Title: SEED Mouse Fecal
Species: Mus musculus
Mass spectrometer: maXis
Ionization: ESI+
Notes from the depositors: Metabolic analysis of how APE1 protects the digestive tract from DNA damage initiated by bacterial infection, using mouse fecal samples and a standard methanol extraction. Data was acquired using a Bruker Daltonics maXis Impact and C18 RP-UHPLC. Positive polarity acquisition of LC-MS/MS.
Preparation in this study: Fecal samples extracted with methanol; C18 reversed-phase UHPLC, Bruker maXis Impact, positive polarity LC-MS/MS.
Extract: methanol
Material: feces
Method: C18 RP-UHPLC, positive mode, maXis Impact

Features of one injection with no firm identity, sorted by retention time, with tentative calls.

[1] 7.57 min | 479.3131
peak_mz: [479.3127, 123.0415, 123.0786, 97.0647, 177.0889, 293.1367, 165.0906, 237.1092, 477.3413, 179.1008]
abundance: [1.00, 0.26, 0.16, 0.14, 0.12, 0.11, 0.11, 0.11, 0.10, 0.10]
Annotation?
Tentative composition C29H44NaO4+. Estimated probability 0.54.
Peak formulas, by exact mass: 97.0647 = C6H9O+; 123.0415 = C5H8NaO2+; 123.0786 = C6H12NaO+; 165.0906 = C10H13O2+; 177.0889 = C9H14NaO2+; 237.1092 = C11H18NaO4+; 479.3127 = C29H44NaO4+ precursor
Ranked candidates for C29H44O4 [M+Na]+: CCCCCC(O)(CCCCC)CCCCCCCCC1=C(O)c2ccccc2C(=O)C1=O: 0.16; something else: 0.84

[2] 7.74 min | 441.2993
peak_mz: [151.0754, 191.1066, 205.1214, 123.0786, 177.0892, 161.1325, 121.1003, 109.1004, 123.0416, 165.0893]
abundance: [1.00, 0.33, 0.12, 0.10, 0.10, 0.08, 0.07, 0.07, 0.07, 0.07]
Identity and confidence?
[M+H]+ of C28H40O4; a weak lead is 13'-carboxy-gamma-tocotrienol, CC(=CCCC(C)=CCCC1(C)CCc2cc(O)c(C)c(C)c2O1)CCC=C(C)C(=O)O or something close to it. Estimated probability 0.51.
Peak formulas, by exact mass: 109.1004 = C8H13+; 121.1003 = C9H13+; 151.0754 = C9H11O2+; 161.1325 = C12H17+; 191.1066 = C12H15O2+; 205.1214 = C13H17O2+
Ranked candidates for C28H40O4 [M+H]+: 13'-carboxy-gamma-tocotrienol, CC(=CCCC(C)=CCCC1(C)CCc2cc(O)c(C)c(C)c2O1)CCC=C(C)C(=O)O: 0.41; CC(=CCCC(C)=CCCC1(C)CCc2c(C)c(O)cc(C)c2O1)CCC=C(C)C(=O)O: 0.05; something else: 0.54

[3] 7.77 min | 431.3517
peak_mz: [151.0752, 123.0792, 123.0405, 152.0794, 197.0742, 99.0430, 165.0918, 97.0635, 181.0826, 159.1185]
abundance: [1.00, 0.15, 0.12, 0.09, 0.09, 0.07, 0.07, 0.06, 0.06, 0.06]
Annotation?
Tentative composition C28H47O3+. Estimated probability 0.80.
Peak formulas, by exact mass: 99.0430 = C5H7O2+; 123.0792 = C8H11O+; 151.0752 = C9H11O2+

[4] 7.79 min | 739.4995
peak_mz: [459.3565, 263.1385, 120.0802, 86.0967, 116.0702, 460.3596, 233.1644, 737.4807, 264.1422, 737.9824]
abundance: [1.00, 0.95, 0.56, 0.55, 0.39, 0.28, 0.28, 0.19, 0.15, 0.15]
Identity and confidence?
Ion C42H67N4O7+, likely [M+H]+ of C42H66N4O7; structure open. This scan alone may not settle the call. Estimated probability 0.89.
Peak formulas, by exact mass: 86.0967 = C5H12N+; 116.0702 = C5H10NO2+; 120.0802 = C8H10N+; 233.1644 = C14H21N2O+; 263.1385 = C14H19N2O3+; 459.3565 = C28H47N2O3+

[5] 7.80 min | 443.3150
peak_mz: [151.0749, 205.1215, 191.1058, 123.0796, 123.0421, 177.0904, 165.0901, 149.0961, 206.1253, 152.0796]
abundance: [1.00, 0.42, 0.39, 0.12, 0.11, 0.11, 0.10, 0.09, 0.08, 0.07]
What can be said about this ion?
[M+H]+ of C28H42O4; a weak lead is CC(=CCCC1(C)CCc2c(C)c(O)cc(C)c2O1)CCC=C(C)CCCC(C)C(=O)O or something close to it. Estimated probability 0.51.
Peak formulas, by exact mass: 123.0796 = C8H11O+; 149.0961 = C10H13O+; 151.0749 = C9H11O2+; 165.0901 = C10H13O2+; 177.0904 = C11H13O2+; 191.1058 = C12H15O2+; 205.1215 = C13H17O2+
Ranked candidates for C28H42O4 [M+H]+: CC(=CCCC1(C)CCc2c(C)c(O)cc(C)c2O1)CCC=C(C)CCCC(C)C(=O)O: 0.08; COc1cc(C)c2c(c1)CCC(C)(CCC=C(C)CCC=C(C)CCCC(C)C(=O)O)O2: 0.08; CC(=CCCC1(C)CCc2cc(O)c(C)c(C)c2O1)CCC=C(C)CCCC(C)C(=O)O (in silico): 0.07; COC(=O)C(C)CCCC(C)=CCCC(C)=CCCC1(C)CCc2cc(O)cc(C)c2O1: 0.04; something else: 0.73

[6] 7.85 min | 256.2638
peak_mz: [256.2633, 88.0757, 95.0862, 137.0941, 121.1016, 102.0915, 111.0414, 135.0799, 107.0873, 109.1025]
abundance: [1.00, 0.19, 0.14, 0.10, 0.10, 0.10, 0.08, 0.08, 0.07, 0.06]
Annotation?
Ion C16H34NO+, likely [M+H]+ of C16H33NO; structure open. Estimated probability 0.82.
Peak formulas, by exact mass: 88.0757 = C4H10NO+; 95.0862 = C7H11+; 102.0915 = C5H12NO+; 121.1016 = C9H13+; 256.2633 = C16H34NO+ precursor

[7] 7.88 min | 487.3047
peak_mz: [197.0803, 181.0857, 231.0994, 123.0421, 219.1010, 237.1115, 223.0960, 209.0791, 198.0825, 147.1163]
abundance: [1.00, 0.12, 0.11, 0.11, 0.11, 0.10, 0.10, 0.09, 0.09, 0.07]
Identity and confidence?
Tentative composition C29H43O6+. Estimated probability 0.75.
Peak formulas, by exact mass: 147.1163 = C11H15+; 181.0857 = C10H13O3+; 197.0803 = C10H13O4+; 219.1010 = C13H15O3+; 223.0960 = C12H15O4+; 237.1115 = C13H17O4+

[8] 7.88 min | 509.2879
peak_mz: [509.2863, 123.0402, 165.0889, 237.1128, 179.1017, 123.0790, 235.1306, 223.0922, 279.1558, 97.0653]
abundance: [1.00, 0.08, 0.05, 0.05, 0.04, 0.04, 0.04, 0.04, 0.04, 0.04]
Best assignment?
Tentative composition C29H42NaO6+. Another ion of the same compound would help confirm this. Estimated probability 0.79.
Peak formulas, by exact mass: 97.0653 = C6H9O+; 165.0889 = C8H14NaO2+; 235.1306 = C12H20NaO3+; 237.1128 = C13H17O4+; 279.1558 = C14H24NaO4+; 509.2863 = C29H42NaO6+ precursor

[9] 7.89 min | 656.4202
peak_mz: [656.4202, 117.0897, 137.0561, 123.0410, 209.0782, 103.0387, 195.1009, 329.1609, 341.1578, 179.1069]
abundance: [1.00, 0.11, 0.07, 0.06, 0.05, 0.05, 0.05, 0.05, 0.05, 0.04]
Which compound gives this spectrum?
Fragments with one fitting formula: 103.0387 C4H7O3+.

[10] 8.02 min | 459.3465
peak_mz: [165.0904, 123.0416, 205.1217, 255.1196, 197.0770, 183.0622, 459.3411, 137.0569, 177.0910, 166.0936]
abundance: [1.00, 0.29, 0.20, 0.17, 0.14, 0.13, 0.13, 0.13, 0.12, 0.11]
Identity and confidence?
Tentative composition C29H47O4+. Estimated probability 0.69.
Peak formulas, by exact mass: 165.0904 = C10H13O2+; 177.0910 = C11H13O2+; 205.1217 = C13H17O2+; 459.3411 = C29H47O4+ precursor
Ranked candidates: CC(=CCCC(C)CCCC(C)CCCC1(C)CCc2c(C)c(O)c(C)c(C)c2O1)C(=O)O as [M+H]+ (in silico): 0.11; Cc1c(C)c2c(c(C=O)c1O)CCC(C)(C(=O)CCC(C)CCCC(C)CCCC(C)C)O2 as [M+H]+: 0.08; CC1=C(C)C(=O)C(CCC(C)(O)CCCC(C)CCCC(C)CCCC(C)C(=O)O)=C(C)C1=O as [M+H-H2O]+: 0.04; Cc1c(C)c2c(c(C)c1OCCCCC(=O)O)CCC(C)(C=CCC(C)CCCC(C)C)O2 as [M+H]+: 0.03; something else: 0.74

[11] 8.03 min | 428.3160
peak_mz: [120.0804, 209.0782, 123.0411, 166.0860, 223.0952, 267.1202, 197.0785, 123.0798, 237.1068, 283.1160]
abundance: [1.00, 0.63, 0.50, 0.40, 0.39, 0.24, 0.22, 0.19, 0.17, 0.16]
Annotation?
Ion C27H42NO3+, likely [M+H]+ of C27H41NO3; structure open. Some main peaks are unassigned, so the spectrum may be mixed.

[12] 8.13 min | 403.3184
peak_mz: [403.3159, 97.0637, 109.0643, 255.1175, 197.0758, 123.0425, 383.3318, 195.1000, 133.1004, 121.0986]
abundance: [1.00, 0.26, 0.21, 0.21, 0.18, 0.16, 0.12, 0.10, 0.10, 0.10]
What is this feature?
Fragments with one fitting formula: 133.1004 C10H13+.

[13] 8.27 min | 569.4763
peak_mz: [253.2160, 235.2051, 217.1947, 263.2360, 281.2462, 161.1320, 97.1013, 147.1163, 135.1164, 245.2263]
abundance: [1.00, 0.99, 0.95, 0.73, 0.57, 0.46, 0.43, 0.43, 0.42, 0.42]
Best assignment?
Tentative composition C34H65O6+. Another ion of the same compound would help confirm this. Estimated probability 0.67.
Peak formulas, by exact mass: 97.1013 = C7H13+; 135.1164 = C10H15+; 147.1163 = C11H15+; 161.1320 = C12H17+; 217.1947 = C16H25+; 235.2051 = C16H27O+; 245.2263 = C18H29+; 253.2160 = C16H29O2+; 263.2360 = C18H31O+; 281.2462 = C18H33O2+

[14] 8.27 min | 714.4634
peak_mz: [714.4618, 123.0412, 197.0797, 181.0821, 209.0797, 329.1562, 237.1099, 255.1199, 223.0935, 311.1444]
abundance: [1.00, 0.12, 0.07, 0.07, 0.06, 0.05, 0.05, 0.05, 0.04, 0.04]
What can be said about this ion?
Unknown.

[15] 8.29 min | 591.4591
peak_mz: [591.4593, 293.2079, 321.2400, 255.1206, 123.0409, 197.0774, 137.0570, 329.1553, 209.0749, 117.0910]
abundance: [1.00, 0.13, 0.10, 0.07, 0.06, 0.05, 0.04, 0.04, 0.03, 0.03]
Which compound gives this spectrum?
Tentative composition C34H64NaO6+. This scan alone may not settle the call. Estimated probability 0.75.
Peak formulas, by exact mass: 117.0910 = C6H13O2+; 123.0409 = C5H8NaO2+; 137.0570 = C6H10NaO2+; 197.0774 = C8H14NaO4+; 255.1206 = C11H20NaO5+; 293.2079 = C16H30NaO3+; 321.2400 = C18H34NaO3+; 591.4593 = C34H64NaO6+ precursor
Ranked candidates for C34H64O6 [M+Na]+: 4,7-di(nonanoyloxy)heptyl nonanoate, CCCCCCCCC(=O)OCCCC(CCCOC(=O)CCCCCCCC)OC(=O)CCCCCCCC: 0.10; something else: 0.90

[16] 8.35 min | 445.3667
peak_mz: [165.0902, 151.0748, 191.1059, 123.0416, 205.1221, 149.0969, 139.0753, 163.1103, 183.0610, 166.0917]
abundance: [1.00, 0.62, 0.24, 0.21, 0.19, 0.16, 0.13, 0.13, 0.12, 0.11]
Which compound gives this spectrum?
The ion is C29H49O3+. This scan alone may not settle the call. Estimated probability 0.92.
Peak formulas, by exact mass: 139.0753 = C8H11O2+; 151.0748 = C9H11O2+; 165.0902 = C10H13O2+; 191.1059 = C12H15O2+; 205.1221 = C13H17O2+

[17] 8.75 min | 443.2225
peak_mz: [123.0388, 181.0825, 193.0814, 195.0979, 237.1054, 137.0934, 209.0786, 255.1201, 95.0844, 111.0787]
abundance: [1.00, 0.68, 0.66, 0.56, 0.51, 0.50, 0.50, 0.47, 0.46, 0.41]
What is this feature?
Tentative composition C20H36NaO9+. This scan alone may not settle the call. Estimated probability 0.66.
Peak formulas, by exact mass: 95.0844 = C7H11+; 111.0787 = C5H12NaO+; 137.0934 = C7H14NaO+; 181.0825 = C8H14NaO3+; 195.0979 = C9H16NaO3+; 209.0786 = C9H14NaO4+; 255.1201 = C11H20NaO5+

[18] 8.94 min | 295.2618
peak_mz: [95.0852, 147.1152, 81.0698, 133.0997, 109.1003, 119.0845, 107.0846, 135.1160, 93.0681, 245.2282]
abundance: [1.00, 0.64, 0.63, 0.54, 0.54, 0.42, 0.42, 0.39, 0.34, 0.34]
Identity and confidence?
The ion is C19H35O2+. This scan alone may not settle the call. Estimated probability 0.97.
Peak formulas, by exact mass: 81.0698 = C6H9+; 95.0852 = C7H11+; 107.0846 = C8H11+; 109.1003 = C8H13+; 119.0845 = C9H11+; 135.1160 = C10H15+

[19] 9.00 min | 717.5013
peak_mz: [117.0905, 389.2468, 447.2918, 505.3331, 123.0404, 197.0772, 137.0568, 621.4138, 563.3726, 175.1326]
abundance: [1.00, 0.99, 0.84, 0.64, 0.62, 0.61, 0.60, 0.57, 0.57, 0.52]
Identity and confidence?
Unassigned.

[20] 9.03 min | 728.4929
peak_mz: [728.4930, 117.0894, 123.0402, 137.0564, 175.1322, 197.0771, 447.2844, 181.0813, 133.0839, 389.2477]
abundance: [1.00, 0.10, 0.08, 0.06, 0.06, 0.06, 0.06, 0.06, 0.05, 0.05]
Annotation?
Unassigned.

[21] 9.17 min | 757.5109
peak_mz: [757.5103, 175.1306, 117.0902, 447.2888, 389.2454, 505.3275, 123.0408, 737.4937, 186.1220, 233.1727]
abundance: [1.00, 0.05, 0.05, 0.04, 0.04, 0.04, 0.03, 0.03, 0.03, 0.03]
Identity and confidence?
Unknown.

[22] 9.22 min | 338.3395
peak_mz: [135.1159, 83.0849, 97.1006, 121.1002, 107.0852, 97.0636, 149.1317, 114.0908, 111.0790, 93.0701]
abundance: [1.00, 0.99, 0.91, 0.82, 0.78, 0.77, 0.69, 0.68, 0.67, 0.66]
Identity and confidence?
Ion C22H44NO+, likely [M+H]+ of C22H43NO; structure open. Estimated probability 0.96.
Peak formulas, by exact mass: 83.0849 = C6H11+; 93.0701 = C7H9+; 97.0636 = C6H9O+; 97.1006 = C7H13+; 107.0852 = C8H11+; 114.0908 = C6H12NO+; 121.1002 = C9H13+; 135.1159 = C10H15+; 149.1317 = C11H17+

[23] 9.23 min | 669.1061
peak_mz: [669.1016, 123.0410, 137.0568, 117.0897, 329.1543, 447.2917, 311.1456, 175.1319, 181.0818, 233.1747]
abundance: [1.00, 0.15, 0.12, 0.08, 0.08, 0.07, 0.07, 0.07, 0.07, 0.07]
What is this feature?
No annotation.

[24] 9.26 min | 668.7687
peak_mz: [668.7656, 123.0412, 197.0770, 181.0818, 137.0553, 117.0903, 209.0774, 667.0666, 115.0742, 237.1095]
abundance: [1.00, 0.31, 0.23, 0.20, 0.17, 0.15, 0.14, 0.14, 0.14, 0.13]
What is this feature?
Unknown.

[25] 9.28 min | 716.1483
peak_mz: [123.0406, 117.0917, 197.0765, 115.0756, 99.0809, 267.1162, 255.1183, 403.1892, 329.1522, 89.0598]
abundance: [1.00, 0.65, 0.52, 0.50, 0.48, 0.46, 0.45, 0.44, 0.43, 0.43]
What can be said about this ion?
Fragments with one fitting formula: 115.0756 C6H11O2+, 99.0809 C6H11O+, 89.0598 C4H9O2+.

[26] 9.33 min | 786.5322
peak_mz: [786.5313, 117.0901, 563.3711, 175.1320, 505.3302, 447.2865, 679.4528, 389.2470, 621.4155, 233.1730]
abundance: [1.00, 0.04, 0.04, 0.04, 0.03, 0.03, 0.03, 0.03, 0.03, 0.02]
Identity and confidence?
No annotation.

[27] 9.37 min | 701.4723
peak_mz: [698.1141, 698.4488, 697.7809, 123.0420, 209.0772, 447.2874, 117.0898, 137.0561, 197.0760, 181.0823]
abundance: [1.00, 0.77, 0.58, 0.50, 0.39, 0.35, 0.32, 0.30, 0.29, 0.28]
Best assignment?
Not annotated.

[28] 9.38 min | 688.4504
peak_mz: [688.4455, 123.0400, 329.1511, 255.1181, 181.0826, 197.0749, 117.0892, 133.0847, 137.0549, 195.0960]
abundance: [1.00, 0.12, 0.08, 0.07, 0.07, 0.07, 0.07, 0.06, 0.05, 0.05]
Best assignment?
Unassigned.

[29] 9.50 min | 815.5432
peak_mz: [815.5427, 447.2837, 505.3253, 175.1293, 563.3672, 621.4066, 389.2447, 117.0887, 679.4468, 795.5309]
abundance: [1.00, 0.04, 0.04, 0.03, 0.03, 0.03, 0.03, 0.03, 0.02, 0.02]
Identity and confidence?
No annotation.

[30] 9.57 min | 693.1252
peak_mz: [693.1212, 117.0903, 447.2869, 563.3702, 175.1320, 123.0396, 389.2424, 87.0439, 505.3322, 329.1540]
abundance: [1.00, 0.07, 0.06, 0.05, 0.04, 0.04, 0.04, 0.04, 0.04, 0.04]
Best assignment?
Fragments with one fitting formula: 87.0439 C4H7O2+.

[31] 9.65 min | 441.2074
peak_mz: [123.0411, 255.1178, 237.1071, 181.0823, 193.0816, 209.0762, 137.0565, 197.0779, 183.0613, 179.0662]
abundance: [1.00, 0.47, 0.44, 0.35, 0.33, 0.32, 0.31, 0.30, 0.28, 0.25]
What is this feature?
Ion C20H34NaO9+, likely [M+Na]+ of C20H34O9; structure open. This scan alone may not settle the call. Estimated probability 0.73.
Peak formulas, by exact mass: 123.0411 = C5H8NaO2+; 137.0565 = C6H10NaO2+; 181.0823 = C8H14NaO3+; 197.0779 = C8H14NaO4+

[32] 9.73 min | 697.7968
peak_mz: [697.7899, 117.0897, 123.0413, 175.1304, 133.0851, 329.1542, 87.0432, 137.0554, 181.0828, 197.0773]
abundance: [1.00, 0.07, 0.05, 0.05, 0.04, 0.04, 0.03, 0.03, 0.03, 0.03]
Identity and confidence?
Fragments with one fitting formula: 87.0432 C4H7O2+.

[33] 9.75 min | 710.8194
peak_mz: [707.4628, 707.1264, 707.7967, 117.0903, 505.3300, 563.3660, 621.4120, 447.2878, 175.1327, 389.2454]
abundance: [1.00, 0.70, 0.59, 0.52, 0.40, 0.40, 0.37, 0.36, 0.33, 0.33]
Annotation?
Unassigned.

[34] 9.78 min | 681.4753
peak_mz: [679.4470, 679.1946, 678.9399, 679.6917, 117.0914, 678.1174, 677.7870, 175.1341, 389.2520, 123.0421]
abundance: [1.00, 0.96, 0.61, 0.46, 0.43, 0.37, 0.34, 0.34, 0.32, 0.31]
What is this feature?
Fragments with one fitting formula: 117.0914 C6H13O2+.
